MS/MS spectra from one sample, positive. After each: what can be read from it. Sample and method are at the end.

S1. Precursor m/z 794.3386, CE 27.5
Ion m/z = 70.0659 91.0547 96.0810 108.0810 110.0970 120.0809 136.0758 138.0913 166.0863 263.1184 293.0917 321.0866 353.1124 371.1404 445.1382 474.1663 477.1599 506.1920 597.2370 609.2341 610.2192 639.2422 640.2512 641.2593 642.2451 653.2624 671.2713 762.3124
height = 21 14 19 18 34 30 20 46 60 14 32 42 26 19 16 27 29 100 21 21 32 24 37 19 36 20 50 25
Mass differences fit CH4O to 762.3124. By mass alone: 138.0913 C8H12NO+, 136.0758 C8H10NO+, 120.0809 C8H10N+, 110.0970 C7H12N+, 108.0810 C7H10N+, 96.0810 C6H10N+, 91.0547 C7H7+. No formula scored well. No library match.

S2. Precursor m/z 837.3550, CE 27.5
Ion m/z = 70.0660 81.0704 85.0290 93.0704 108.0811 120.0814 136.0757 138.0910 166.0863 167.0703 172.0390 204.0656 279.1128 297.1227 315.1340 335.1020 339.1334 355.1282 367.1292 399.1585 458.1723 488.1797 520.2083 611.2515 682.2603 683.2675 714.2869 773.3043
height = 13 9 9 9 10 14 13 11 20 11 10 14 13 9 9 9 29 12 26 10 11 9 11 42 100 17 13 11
C42H53N4O14+; most likely C42H52N4O14 as [M+H]+. No structure assigned.
Peaks:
70.0660 C4H8N+
81.0704 C6H9+
85.0290 C4H5O2+
93.0704 C7H9+
108.0811 C7H10N+
120.0814 C8H10N+
136.0757 C8H10NO+
138.0910 C8H12NO+
166.0863 C9H12NO2+
167.0703 C9H11O3+
172.0390 C10H6NO2+
204.0656 C11H10NO3+
279.1128 C17H15N2O2+
315.1340 C17H19N2O4+
339.1334 C19H19N2O4+
367.1292 C20H19N2O5+
458.1723 C26H24N3O5+
520.2083 C28H30N3O7+
611.2515 C34H35N4O7+
682.2603 C34H40N3O12+ loss of C8H13NO2
683.2675 C34H41N3O12+•
714.2869 C35H44N3O13+ loss of C7H9NO
773.3043 C40H45N4O12+ loss of C2H8O2

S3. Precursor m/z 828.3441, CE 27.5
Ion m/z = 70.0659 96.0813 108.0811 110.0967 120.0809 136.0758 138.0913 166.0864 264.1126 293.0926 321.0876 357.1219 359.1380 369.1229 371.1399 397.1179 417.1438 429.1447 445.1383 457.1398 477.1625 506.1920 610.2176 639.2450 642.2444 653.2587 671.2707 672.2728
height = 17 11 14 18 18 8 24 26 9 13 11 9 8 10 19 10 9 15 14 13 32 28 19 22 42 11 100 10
By mass alone: 138.0913 C8H12NO+, 136.0758 C8H10NO+, 120.0809 C8H10N+, 110.0967 C7H12N+, 108.0811 C7H10N+, 96.0813 C6H10N+. No formula scored well. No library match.

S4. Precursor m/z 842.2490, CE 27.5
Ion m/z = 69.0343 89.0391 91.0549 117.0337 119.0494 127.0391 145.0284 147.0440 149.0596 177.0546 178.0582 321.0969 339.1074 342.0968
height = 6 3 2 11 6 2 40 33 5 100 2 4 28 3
C40H44NO19+; most likely C40H40O19 as [M+NH4]+. No structure assigned.
Possible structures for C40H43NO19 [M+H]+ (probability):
COc1cc(C=CC(=O)OC2C(OCC3OC(Oc4cc5c(cc4O)CC(C(=O)O)N5C(=O)C=Cc4ccc(O)cc4)C(O)C(O)C3O)OC(CO)C(O)C2O)ccc1O, p=0.13
COc1cc(C=CC(=O)OCC2OC(OCC3OC(Oc4cc5c(cc4O)CC(C(=O)O)N5C(=O)C=Cc4ccc(O)cc4)C(O)C(O)C3O)C(O)C(O)C2O)ccc1O, p=0.10
something else, p=0.77
Peaks:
69.0343 C4H5O+
117.0337 C8H5O+
119.0494 C8H7O+
145.0284 C9H5O2+
147.0440 C9H7O2+
149.0596 C9H9O2+
177.0546 C10H9O3+
321.0969 C16H17O7+
339.1074 C16H19O8+

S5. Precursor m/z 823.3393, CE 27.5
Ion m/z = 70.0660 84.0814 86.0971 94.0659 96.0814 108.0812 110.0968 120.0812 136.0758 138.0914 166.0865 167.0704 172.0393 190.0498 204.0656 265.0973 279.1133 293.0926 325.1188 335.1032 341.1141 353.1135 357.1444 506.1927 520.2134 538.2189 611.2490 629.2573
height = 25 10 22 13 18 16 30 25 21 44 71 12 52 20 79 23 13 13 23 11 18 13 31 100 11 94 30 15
C41H51N4O14+; most likely C41H50N4O14 as [M+H]+. No structure assigned.
Peaks:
70.0660 C4H8N+
84.0814 C5H10N+
86.0971 C5H12N+
94.0659 C6H8N+
96.0814 C6H10N+
108.0812 C7H10N+
110.0968 C7H12N+
120.0812 C8H10N+
136.0758 C8H10NO+
138.0914 C8H12NO+
166.0865 C9H12NO2+
167.0704 C9H11O3+
172.0393 C10H6NO2+
190.0498 C10H8NO3+
204.0656 C11H10NO3+
265.0973 C16H13N2O2+
279.1133 C17H15N2O2+
293.0926 C17H13N2O3+
325.1188 C18H17N2O4+
335.1032 C19H15N2O4+
341.1141 C18H17N2O5+
353.1135 C19H17N2O5+
357.1444 C19H21N2O5+
506.1927 C27H28N3O7+
538.2189 C28H32N3O8+
629.2573 C28H41N2O14+ loss of C13H10N2

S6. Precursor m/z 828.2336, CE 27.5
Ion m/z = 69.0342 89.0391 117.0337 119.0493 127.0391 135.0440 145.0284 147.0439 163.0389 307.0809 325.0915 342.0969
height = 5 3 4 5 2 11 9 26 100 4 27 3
C39H42NO19+; most likely C39H38O19 as [M+NH4]+. No structure assigned.
Peaks:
69.0342 C4H5O+
117.0337 C8H5O+
119.0493 C8H7O+
135.0440 C8H7O2+
145.0284 C9H5O2+
147.0439 C9H7O2+
163.0389 C9H7O3+
307.0809 C15H15O7+
325.0915 C15H17O8+

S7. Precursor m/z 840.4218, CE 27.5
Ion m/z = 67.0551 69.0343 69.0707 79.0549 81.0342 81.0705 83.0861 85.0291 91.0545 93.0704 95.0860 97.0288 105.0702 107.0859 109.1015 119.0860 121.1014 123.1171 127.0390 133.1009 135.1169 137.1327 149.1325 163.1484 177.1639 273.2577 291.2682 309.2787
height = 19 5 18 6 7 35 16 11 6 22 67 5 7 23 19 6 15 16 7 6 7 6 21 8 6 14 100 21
Tentative composition C38H66NO19+.
Peaks:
67.0551 C5H7+
69.0343 C4H5O+
69.0707 C5H9+
79.0549 C6H7+
81.0342 C5H5O+
81.0705 C6H9+
83.0861 C6H11+
85.0291 C4H5O2+
91.0545 C7H7+
93.0704 C7H9+
95.0860 C7H11+
97.0288 C5H5O2+
105.0702 C8H9+
107.0859 C8H11+
109.1015 C8H13+
119.0860 C9H11+
121.1014 C9H13+
123.1171 C9H15+
127.0390 C6H7O3+
133.1009 C10H13+
135.1169 C10H15+
137.1327 C10H17+
149.1325 C11H17+
163.1484 C12H19+
177.1639 C13H21+
273.2577 C20H33+
291.2682 C20H35O+
309.2787 C20H37O2+

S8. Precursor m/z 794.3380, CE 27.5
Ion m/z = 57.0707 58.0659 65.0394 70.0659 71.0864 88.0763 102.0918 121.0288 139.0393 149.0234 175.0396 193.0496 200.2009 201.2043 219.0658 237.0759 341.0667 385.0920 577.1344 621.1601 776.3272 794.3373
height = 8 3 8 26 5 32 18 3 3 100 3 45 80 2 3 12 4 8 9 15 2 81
By mass alone: 102.0918 C5H12NO+, 88.0763 C4H10NO+. No formula scored well. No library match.

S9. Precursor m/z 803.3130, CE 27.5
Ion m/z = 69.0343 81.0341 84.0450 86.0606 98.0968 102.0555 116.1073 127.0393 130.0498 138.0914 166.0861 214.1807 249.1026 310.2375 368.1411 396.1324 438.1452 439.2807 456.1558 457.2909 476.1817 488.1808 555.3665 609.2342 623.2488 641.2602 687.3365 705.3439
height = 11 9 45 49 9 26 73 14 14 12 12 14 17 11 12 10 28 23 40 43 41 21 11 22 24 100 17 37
Mass differences fit C6H10O5 to 641.2602. By mass alone: 138.0914 C8H12NO+, 130.0498 C5H8NO3+, 127.0393 C6H7O3+, 116.1073 C6H14NO+, 102.0555 C4H8NO2+, 98.0968 C6H12N+, 86.0606 C4H8NO+. No formula scored well. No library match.

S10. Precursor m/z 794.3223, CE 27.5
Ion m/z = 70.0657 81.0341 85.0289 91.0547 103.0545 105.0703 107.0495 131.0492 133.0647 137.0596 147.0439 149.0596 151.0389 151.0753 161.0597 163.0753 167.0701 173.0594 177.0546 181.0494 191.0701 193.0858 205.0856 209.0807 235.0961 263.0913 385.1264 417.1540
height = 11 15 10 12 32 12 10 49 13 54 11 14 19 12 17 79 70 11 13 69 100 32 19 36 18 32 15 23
Tentatively COc1cc(C(O)C(CO)Oc2c(OC)cc(C3OC(c4cc(OC)c(O)c(OC)c4)C4COCC34)cc2OC)ccc1OC1OC(CO)C(O)C(O)C1O or a related isomer (C38H48O17, [M+NH4]+).
Peaks:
81.0341 C5H5O+
85.0289 C4H5O2+
91.0547 C7H7+
103.0545 C8H7+
105.0703 C8H9+
107.0495 C7H7O+
131.0492 C9H7O+
133.0647 C9H9O+
137.0596 C8H9O2+
147.0439 C9H7O2+
149.0596 C9H9O2+
151.0389 C8H7O3+
151.0753 C9H11O2+
161.0597 C10H9O2+
163.0753 C10H11O2+
167.0701 C9H11O3+
173.0594 C11H9O2+
177.0546 C10H9O3+
181.0494 C9H9O4+
191.0701 C11H11O3+
193.0858 C11H13O3+
205.0856 C12H13O3+
209.0807 C11H13O4+
235.0961 C13H15O4+
263.0913 C14H15O5+
417.1540 C22H25O8+

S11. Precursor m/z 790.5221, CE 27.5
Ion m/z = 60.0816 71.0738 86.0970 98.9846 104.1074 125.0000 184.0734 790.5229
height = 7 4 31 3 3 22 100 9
Tentative composition C41H77NO11P+.
Possible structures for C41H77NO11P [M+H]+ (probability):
CCCCCCCCCCCCCCC(=O)OCC(COP(=O)(O)OCC[N+](C)(C)C)OC(=O)CC=CCC1C(O)CC(O)C1C=CC(O)CCCCC, p=0.10
CCCCCCCCCCCCCCC(=O)OC(COC(=O)CC=CCC1C(O)CC(O)C1C=CC(O)CCCCC)COP(=O)(O)OCC[N+](C)(C)C, p=0.08
CCCCCCCCCCCCCCCC(=O)OCC(COP(=O)(O)OCC[N+](C)(C)C)OC(=O)CCCCCCCC(C=CC=O)OC1CCCCO1, p=0.05
something else, p=0.77
Peaks:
60.0816 C3H10N+
86.0970 C5H12N+
125.0000 C2H6O4P+
184.0734 C5H15NO4P+
790.5229 C41H77NO11P+ (precursor)

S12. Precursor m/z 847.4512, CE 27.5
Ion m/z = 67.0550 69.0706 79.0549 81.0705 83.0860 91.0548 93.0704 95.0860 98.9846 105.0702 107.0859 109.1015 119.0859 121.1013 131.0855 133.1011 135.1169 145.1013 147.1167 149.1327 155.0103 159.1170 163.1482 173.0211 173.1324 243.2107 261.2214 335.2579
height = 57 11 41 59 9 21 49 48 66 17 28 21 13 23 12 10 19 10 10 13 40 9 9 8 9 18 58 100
Tentative composition C42H73O13P2+.
Possible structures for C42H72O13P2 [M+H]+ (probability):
CCC=CCC=CCC=CCCCCCCCC(=O)OCC(COP(=O)(O)OCC(O)COP(=O)(O)O)OC(=O)CCCCCCCC=CCC=CCC=CCC, p=0.39
something else, p=0.61
Peaks:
67.0550 C5H7+
69.0706 C5H9+
79.0549 C6H7+
81.0705 C6H9+
83.0860 C6H11+
91.0548 C7H7+
93.0704 C7H9+
95.0860 C7H11+
98.9846 H4O4P+
105.0702 C8H9+
107.0859 C8H11+
109.1015 C8H13+
119.0859 C9H11+
121.1013 C9H13+
131.0855 C10H11+
133.1011 C10H13+
135.1169 C10H15+
145.1013 C11H13+
147.1167 C11H15+
149.1327 C11H17+
155.0103 C3H8O5P+
159.1170 C12H15+
163.1482 C12H19+
173.0211 C3H10O6P+
173.1324 C13H17+
243.2107 C18H27+
261.2214 C18H29O+
335.2579 C21H35O3+

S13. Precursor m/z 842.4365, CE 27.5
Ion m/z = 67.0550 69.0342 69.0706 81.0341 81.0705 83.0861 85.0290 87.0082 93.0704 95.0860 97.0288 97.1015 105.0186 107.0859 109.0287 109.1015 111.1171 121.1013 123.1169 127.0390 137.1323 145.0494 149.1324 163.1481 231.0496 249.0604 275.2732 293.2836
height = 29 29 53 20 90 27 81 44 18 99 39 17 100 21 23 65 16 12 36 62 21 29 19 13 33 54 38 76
By mass alone: 163.1481 C12H19+, 149.1324 C11H17+, 145.0494 C6H9O4+, 137.1323 C10H17+, 127.0390 C6H7O3+, 123.1169 C9H15+, 121.1013 C9H13+, 111.1171 C8H15+, 109.1015 C8H13+, 109.0287 C6H5O2+, 107.0859 C8H11+, 105.0186 C3H5O4+, 97.1015 C7H13+, 97.0288 C5H5O2+, 95.0860 C7H11+, 93.0704 C7H9+, 87.0082 C3H3O3+, 85.0290 C4H5O2+, 83.0861 C6H11+, 81.0705 C6H9+. No formula scored well. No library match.

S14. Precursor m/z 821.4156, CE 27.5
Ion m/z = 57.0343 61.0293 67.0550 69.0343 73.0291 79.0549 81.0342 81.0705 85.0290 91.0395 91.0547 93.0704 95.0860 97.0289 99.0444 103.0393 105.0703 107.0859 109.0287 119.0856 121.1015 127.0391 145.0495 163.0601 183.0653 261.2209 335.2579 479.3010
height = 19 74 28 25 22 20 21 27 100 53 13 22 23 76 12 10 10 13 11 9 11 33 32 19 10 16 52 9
Tentative composition C39H65O18+.
Peaks:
57.0343 C3H5O+
61.0293 C2H5O2+
67.0550 C5H7+
69.0343 C4H5O+
73.0291 C3H5O2+
79.0549 C6H7+
81.0342 C5H5O+
81.0705 C6H9+
85.0290 C4H5O2+
91.0395 C3H7O3+
91.0547 C7H7+
93.0704 C7H9+
95.0860 C7H11+
97.0289 C5H5O2+
99.0444 C5H7O2+
103.0393 C4H7O3+
105.0703 C8H9+
107.0859 C8H11+
109.0287 C6H5O2+
119.0856 C9H11+
121.1015 C9H13+
127.0391 C6H7O3+
145.0495 C6H9O4+
163.0601 C6H11O5+
183.0653 C9H11O4+
261.2209 C18H29O+
335.2579 C21H35O3+
479.3010 C27H43O7+

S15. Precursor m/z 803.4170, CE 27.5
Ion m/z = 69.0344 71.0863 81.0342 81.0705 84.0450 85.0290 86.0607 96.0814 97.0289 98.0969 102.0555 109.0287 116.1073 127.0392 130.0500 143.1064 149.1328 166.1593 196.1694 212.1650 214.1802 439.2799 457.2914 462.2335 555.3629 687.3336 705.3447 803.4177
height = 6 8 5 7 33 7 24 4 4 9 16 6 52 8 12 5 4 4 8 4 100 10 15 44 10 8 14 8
By mass alone: 130.0500 C5H8NO3+, 127.0392 C6H7O3+, 116.1073 C6H14NO+, 109.0287 C6H5O2+, 102.0555 C4H8NO2+, 98.0969 C6H12N+. No formula scored well. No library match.

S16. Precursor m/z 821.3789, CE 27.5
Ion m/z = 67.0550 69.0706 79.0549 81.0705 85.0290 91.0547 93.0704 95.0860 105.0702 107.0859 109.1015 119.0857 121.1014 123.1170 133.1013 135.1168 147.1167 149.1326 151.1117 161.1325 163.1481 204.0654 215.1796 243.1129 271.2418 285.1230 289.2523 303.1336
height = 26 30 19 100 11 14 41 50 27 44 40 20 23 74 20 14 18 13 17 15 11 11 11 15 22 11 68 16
By mass alone: 163.1481 C12H19+, 161.1325 C12H17+, 151.1117 C10H15O+, 149.1326 C11H17+, 147.1167 C11H15+, 135.1168 C10H15+, 133.1013 C10H13+, 123.1170 C9H15+, 121.1014 C9H13+, 119.0857 C9H11+, 109.1015 C8H13+, 107.0859 C8H11+, 105.0702 C8H9+, 95.0860 C7H11+, 93.0704 C7H9+, 91.0547 C7H7+, 85.0290 C4H5O2+. No formula scored well. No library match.

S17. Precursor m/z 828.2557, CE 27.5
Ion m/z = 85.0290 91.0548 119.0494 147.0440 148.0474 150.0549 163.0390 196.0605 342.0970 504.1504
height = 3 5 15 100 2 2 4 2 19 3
Tentative composition C36H46NO21+.
Peaks:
91.0548 C7H7+
119.0494 C8H7O+
147.0440 C9H7O2+
342.0970 C18H16NO6+

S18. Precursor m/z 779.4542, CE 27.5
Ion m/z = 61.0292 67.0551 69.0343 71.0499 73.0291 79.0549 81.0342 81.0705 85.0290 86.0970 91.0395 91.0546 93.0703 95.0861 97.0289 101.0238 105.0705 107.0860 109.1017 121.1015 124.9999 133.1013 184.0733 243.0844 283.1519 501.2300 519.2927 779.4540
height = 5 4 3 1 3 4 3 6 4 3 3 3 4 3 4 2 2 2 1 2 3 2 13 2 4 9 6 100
By mass alone: 133.1013 C10H13+, 121.1015 C9H13+, 109.1017 C8H13+, 107.0860 C8H11+, 105.0705 C8H9+, 101.0238 C4H5O3+, 97.0289 C5H5O2+, 95.0861 C7H11+, 93.0703 C7H9+, 91.0546 C7H7+, 91.0395 C3H7O3+, 86.0970 C5H12N+, 85.0290 C4H5O2+, 81.0705 C6H9+. No formula scored well. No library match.

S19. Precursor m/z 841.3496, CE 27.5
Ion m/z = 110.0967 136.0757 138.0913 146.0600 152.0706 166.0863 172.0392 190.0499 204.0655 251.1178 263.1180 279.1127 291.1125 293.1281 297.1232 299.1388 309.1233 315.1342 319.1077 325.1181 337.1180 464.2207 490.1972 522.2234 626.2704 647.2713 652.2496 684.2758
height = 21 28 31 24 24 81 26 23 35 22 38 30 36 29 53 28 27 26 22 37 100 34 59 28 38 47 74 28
Tentatively COC(=O)C1C(=O)c2c([nH]c(Cc3[nH]c(C=O)c(C)c3CCOC3OC(CO)C(O)C(O)C3O)c2C)C1c1[nH]c(CC2NC(=O)C(C(O)CO)=C2C)c(C)c1CCC(=O)O or a related isomer (C41H52N4O15, [M+H]+).
Possible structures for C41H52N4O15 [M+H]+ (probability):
COC(=O)C1C(=O)c2c([nH]c(Cc3[nH]c(C=O)c(C)c3CCOC3OC(CO)C(O)C(O)C3O)c2C)C1c1[nH]c(CC2NC(=O)C(C(O)CO)=C2C)c(C)c1CCC(=O)O, p=0.54
COC(=O)C1C(=O)c2c([nH]c(Cc3[nH]c(C=O)c(C)c3CCO)c2C)C1c1[nH]c(CC2NC(=O)C(C(O)CO)=C2C)c(C)c1CCC(=O)OC1OC(CO)C(O)C(O)C1O (in silico), p=0.03
something else, p=0.43
Peaks:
110.0967 C7H12N+
136.0757 C8H10NO+
138.0913 C8H12NO+
146.0600 C9H8NO+
152.0706 C8H10NO2+
166.0863 C9H12NO2+
172.0392 C10H6NO2+
190.0499 C10H8NO3+
204.0655 C11H10NO3+
251.1178 C16H15N2O+
263.1180 C17H15N2O+
279.1127 C17H15N2O2+
291.1125 C18H15N2O2+
293.1281 C18H17N2O2+
297.1232 C17H17N2O3+
299.1388 C17H19N2O3+
309.1233 C18H17N2O3+
315.1342 C17H19N2O4+
319.1077 C19H15N2O3+
325.1181 C18H17N2O4+
337.1180 C19H17N2O4+
490.1972 C27H28N3O6+
522.2234 C28H32N3O7+
626.2704 C32H40N3O10+
652.2496 C33H38N3O11+ loss of C8H15NO4
684.2758 C34H42N3O12+ loss of C7H11NO3

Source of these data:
Source given for the study: Portulaca oleracea
Mass spectrometer: Q Exactive
Study: Reference metabolome of Portulaca oleracea, several tissues, redundant spectra removed
